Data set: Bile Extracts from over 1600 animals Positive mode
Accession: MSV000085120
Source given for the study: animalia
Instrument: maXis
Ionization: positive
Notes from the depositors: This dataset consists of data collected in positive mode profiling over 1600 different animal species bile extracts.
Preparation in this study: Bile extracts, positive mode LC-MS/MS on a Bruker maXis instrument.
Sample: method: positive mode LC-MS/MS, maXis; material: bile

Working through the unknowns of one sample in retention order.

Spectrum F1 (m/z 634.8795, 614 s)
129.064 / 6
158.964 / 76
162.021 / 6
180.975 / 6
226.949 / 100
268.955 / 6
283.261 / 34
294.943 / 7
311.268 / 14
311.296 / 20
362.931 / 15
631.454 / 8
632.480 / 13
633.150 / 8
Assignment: Reads as inorganic or metal-containing ion. This scan alone may not settle the call. Estimated probability 0.77.

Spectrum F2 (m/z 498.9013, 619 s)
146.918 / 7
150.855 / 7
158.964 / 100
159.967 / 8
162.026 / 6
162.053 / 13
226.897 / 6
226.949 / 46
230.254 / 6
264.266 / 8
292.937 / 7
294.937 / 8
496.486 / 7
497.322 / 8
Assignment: Reads as inorganic or metal-containing ion. This scan alone may not settle the call. Estimated probability 0.78.

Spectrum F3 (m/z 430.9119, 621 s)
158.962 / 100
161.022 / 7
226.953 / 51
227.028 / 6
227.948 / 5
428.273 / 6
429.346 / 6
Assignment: Likely salt cluster ion: C6O6F9Na4+. Estimated probability 0.95.

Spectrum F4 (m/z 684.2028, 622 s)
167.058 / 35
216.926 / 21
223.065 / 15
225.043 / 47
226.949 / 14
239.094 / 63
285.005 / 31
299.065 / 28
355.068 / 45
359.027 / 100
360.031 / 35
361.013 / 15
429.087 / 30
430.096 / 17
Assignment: Reads as siloxane background ion. Estimated probability 0.95.

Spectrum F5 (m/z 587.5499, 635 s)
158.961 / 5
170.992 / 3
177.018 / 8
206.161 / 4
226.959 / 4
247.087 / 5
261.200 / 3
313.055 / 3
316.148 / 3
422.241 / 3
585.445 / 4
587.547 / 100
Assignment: Reads as inorganic or metal-containing ion. This scan alone may not settle the call. Estimated probability 0.78.

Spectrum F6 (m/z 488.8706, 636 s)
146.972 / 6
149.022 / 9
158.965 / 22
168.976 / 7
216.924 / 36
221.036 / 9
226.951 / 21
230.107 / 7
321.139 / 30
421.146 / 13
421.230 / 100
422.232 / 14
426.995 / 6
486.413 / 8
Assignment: Reads as inorganic or metal-containing ion. This scan alone may not settle the call. Estimated probability 0.76.

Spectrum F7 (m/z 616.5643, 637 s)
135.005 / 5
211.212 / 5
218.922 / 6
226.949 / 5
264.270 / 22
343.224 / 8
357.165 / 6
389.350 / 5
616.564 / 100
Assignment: Probably Cer 40:4;O2, C40H73NO3, as [M+H]+.

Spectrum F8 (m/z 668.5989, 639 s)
135.005 / 7
158.966 / 8
226.948 / 9
270.976 / 4
271.163 / 4
303.216 / 3
311.292 / 85 "C20H39O2+"
312.305 / 20
544.267 / 4
666.595 / 4
666.656 / 11
668.593 / 100 "C44H78NO3+ precursor"
Assignment: Best ion formula, uncertain: C44H78NO3+. This scan alone may not settle the call. Estimated probability 0.71.
